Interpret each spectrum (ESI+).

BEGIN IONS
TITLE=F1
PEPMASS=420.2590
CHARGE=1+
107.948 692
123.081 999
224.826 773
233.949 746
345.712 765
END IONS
Ion formula probably C20H38NO8+. A better scan would help confirm this. Some main peaks are unassigned, so the spectrum may be mixed. RT 122 s. CE 30.

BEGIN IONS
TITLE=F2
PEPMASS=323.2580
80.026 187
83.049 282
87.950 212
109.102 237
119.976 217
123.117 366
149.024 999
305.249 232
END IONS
Composition C20H35O3+; not identified further. The spectrum may be mixed. RT 122 s. CE 30.

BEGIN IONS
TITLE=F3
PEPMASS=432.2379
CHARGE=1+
88.112 225 C5H14N+
119.086 999 C9H11+
135.081 316 C9H11O+
181.935 127
382.078 123
END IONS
Ion formula probably C24H34NO6+. The spectrum may be mixed. RT 122 s. CE 30.

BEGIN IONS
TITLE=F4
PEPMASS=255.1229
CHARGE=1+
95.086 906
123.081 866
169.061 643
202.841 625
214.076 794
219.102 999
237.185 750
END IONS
Ion formula probably C13H19O5+. A better scan would help confirm this. Some main peaks are unassigned, so the spectrum may be mixed. The spectrum may be mixed. RT 122 s. CE 30.

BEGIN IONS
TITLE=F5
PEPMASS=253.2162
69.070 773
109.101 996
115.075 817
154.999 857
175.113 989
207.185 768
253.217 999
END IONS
Ion formula probably C16H29O2+. The spectrum may be mixed. RT 122 s. CE 30.

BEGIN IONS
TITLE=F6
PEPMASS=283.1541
69.070 999 C5H9+
104.992 637
109.101 965 C8H13+
123.117 678 C9H15+
130.108 663
176.191 796
283.155 840 precursor
END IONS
Composition C15H23O5+; not identified further. A better scan would help confirm this. The spectrum may be mixed. RT 122 s. CE 30.

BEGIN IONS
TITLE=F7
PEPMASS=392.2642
55.054 464 C4H7+
97.065 503 C6H9O+
99.044 859 C5H7O2+
149.024 999 C8H5O3+
150.027 416
231.253 463
END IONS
Ion formula probably C19H38NO7+. A better scan would help confirm this. The spectrum may be mixed. RT 122 s. CE 30.

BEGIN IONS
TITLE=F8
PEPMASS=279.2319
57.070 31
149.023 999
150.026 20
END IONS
Ion formula probably C18H31O2+. Another ion of the same compound would help confirm this. Some main peaks are unassigned, so the spectrum may be mixed. The spectrum may be mixed. RT 123 s. CE 30.

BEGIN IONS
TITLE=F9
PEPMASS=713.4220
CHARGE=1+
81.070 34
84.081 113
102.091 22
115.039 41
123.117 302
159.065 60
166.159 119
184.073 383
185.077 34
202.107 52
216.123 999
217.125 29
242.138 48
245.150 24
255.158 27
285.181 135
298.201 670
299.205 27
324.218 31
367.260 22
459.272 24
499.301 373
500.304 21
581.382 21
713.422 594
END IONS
Low-mass fragments fit 166.159 C11H20N+, 159.065 C7H11O4+, 123.117 C9H15+, 84.081 C5H10N+. Tentative formulas, best first: C36H61N2O12+, score 0.41. RT 123 s. CE 30.

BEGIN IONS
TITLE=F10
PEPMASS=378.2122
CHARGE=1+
53.071 246
57.033 593 C3H5O+
59.049 297 C3H7O+
62.034 263
64.947 259
71.049 369 C4H7O+
97.065 999 C6H9O+
99.044 725 C5H7O2+
100.112 895
101.061 307
109.065 308 C7H9O+
113.059 428 C6H9O2+
115.075 447 C6H11O2+
144.859 254
148.180 286
366.323 298
END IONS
Composition C17H32NO8+; not identified further. A better scan would help confirm this. RT 123 s. CE 30.

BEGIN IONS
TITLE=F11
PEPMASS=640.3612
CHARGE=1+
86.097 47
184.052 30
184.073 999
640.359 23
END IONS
Tentative formulas, best first: C33H55NO9P+, score 0.53. Under C33H55NO9P+: peaks explained: 184.073 C5H15NO4P+, 86.097 C5H12N+. RT 123 s. CE 30.

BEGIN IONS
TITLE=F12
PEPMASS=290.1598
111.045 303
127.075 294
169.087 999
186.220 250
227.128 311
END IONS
Composition C13H24NO6+; not identified further. A better scan would help confirm this. RT 123 s. CE 30.

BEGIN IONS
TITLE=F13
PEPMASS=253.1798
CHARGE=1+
69.063 665
109.066 696
111.081 659 C7H11O+
113.060 719 C6H9O2+
115.075 956 C6H11O2+
123.081 999 C8H11O+
END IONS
Ion formula probably C15H25O3+. The spectrum may be mixed. RT 123 s. CE 30.

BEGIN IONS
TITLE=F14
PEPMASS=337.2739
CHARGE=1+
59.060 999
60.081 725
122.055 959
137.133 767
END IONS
Composition C21H37O3+; not identified further. A better scan would help confirm this. Some main peaks are unassigned, so the spectrum may be mixed. The spectrum may be mixed. RT 123 s. CE 30.

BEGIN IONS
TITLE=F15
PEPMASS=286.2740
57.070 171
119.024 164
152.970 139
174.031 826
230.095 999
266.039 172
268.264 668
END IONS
C17H36NO2+; most likely C17H35NO2 as [M+H]+. No structure assigned. Some main peaks are unassigned, so the spectrum may be mixed. The spectrum may be mixed. RT 123 s. CE 30.

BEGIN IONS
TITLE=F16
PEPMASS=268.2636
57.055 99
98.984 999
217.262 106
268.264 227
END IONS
Ion formula probably C17H34NO+. A better scan would help confirm this. Some main peaks are unassigned, so the spectrum may be mixed. The spectrum may be mixed. RT 124 s. CE 30.

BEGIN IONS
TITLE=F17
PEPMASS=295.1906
57.069 698 C4H9+
66.945 648
76.092 641
109.101 999 C8H13+
END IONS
Composition C17H27O4+; not identified further. A better scan would help confirm this. The spectrum may be mixed. RT 124 s. CE 30.

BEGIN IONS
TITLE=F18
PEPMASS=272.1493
62.060 444
111.044 427 C6H7O2+
167.107 999 C10H15O2+
209.115 320
255.122 320 C13H19O5+
END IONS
Ion formula probably C13H22NO5+. A better scan would help confirm this. The spectrum may be mixed. RT 124 s. CE 30.

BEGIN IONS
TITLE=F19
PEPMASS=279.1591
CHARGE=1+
57.070 32
149.023 999 C8H5O3+
END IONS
Tentatively Dibutyl phthalate, CCCCOC(=O)c1ccccc1C(=O)OCCCC or a related isomer (C16H22O4, [M+H]+). Likely class: Benzene and substituted derivatives. RT 124 s. CE 30.
Chance of each structure for C16H22O4 [M+H]+: Dibutyl phthalate, CCCCOC(=O)c1ccccc1C(=O)OCCCC 32% | Butyl isobutyl phthalate, CCCCOC(=O)c1ccccc1C(=O)OCC(C)C 6% | Octyl hydrogen phthalate, CCCCCCCCOC(=O)c1ccccc1C(=O)O 6% | Diisobutyl phthalate, CC(C)COC(=O)c1ccccc1C(=O)OCC(C)C 3% | not listed 53%

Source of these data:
Species: Caenorhabditis elegans
Acquired on: Thermo Orbitrap ID-X Tribrid
Method: positive mode lipidomics, C18
Genotype: osm-8(dr170) mutant
Material: whole worms (day 1 adults)
Medium: NGM plates with OP50, 51 mM NaCl
Time: day 1 adult
Sample: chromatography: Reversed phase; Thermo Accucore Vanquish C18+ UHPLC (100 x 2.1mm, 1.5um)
Study: Soma to neuron communication links stress adaptation to stress avoidance behavior
